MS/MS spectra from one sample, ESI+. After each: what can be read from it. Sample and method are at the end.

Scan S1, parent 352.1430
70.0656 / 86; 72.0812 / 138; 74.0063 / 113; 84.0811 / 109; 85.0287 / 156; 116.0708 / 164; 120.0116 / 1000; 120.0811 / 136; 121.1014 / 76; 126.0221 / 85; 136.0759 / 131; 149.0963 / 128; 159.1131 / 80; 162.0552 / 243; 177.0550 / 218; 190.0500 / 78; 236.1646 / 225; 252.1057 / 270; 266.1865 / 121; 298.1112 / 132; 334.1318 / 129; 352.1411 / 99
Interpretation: Precursor loses H2O to 334.1318, 3 H2O to 298.1112. Likely formula C14H25NO7S ([M+H]+, ion C14H26NO7S+). A better scan would help confirm this. (p = 0.80). Retention 2.3 min.

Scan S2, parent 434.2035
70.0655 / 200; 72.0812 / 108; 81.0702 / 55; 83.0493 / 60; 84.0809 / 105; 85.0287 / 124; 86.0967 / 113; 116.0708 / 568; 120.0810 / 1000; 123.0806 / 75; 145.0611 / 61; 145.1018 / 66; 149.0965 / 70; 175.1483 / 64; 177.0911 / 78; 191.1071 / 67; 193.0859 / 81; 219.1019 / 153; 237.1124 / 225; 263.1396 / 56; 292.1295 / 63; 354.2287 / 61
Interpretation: Composition C19H32NO10+; not identified further. A better scan would help confirm this. (p = 0.93). Retention 2.3 min.

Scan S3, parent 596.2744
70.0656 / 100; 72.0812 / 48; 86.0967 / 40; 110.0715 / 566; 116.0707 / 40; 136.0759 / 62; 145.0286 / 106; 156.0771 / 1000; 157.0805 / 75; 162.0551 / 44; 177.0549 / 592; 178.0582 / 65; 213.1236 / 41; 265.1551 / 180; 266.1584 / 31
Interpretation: By mass alone: 156.0771 C6H10N3O2+, 136.0759 C8H10NO+, 110.0715 C5H8N3+, 70.0656 C4H8N+. Often a marker: 110.0715 (histidine immonium); isomers are possible. Retention 2.4 min.

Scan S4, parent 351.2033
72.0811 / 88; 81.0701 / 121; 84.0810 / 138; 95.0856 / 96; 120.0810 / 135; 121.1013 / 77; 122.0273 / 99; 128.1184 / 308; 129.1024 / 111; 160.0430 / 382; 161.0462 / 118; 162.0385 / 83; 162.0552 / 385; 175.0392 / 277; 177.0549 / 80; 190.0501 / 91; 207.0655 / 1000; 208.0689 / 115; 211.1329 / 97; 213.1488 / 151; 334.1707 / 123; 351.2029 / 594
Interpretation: Best ion formula, uncertain: C17H27N4O4+. A better scan would help confirm this. (p = 0.70). Retention 2.4 min.

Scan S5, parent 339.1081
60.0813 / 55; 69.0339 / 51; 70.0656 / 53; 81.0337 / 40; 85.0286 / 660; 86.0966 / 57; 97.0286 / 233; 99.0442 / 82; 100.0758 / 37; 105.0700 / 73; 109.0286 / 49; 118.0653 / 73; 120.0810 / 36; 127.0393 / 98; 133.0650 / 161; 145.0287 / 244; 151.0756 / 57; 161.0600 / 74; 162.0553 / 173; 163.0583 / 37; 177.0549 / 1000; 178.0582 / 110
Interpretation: Precursor loses C6H10O5 to 177.0549. Peaks explained: 177.0549 C10H9O3+, 145.0287 C9H5O2+, 97.0286 C5H5O2+, 85.0286 C4H5O2+. [M+H-H2O]+ of C16H20O9; a weak lead is Feruloyl Hexoside, COc1cc(C=CC(=O)OC2OC(CO)C(O)C(O)C2O)ccc1O or something close to it. (p = 0.57). Retention 2.4 min.

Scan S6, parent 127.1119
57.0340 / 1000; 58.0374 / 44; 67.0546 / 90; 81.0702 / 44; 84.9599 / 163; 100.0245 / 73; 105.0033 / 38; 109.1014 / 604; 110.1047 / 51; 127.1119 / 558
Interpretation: Precursor loses H2O to 109.1014. Composition C8H15O+; not identified further. A better scan would help confirm this. (p = 0.98). Retention 2.4 min.
Candidates for C8H14O [M+H]+, with the chance of each: octenal, CCCCCC=CC=O: 0.08; Oct-1-en-3-one, C=CC(=O)CCCCC: 0.04; 2-ethyl-2-hexenal, CCCC=C(C=O)CC: 0.04; none of these: 0.84

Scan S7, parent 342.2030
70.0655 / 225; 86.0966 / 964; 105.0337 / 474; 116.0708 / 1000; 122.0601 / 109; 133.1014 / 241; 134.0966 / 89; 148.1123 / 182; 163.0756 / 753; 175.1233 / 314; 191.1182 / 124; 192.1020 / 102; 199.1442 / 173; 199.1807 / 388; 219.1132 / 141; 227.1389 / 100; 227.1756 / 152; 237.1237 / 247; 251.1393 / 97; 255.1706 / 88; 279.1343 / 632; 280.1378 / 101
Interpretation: Best ion formula, uncertain: C16H28N3O5+. Another ion of the same compound would help confirm this. (p = 0.68). Retention 2.3 min.

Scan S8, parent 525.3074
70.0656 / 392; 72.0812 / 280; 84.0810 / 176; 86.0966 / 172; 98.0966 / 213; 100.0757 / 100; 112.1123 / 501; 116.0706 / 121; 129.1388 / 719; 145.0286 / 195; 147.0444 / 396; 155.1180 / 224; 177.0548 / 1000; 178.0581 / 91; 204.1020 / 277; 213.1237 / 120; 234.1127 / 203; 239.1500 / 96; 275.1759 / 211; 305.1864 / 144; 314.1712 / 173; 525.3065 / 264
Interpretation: [M+H]+ of C29H40N4O5; a weak lead is COc1cc(C=CC(=O)N(CCCNCCCCNCCCN)C(=O)C=Cc2ccc(O)cc2)ccc1O or something close to it. (p = 0.50). Retention 2.4 min.
Candidates for C29H40N4O5 [M+H]+, with the chance of each: COc1cc(C=CC(=O)N(CCCNCCCCNCCCN)C(=O)C=Cc2ccc(O)cc2)ccc1O: 0.24; COc1cc(C=CC(=O)N2CCCCNCCCNC(c3ccc(O)cc3)CC(=O)NCCC2)ccc1O (in silico): 0.03; none of these: 0.73

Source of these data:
Organism: Mus musculus
MS platform: Q Exactive
Material: feces
Method: C18 positive mode DDA Q Exactive
Project: Maternal Infant Mouse Antibiotics
Accession: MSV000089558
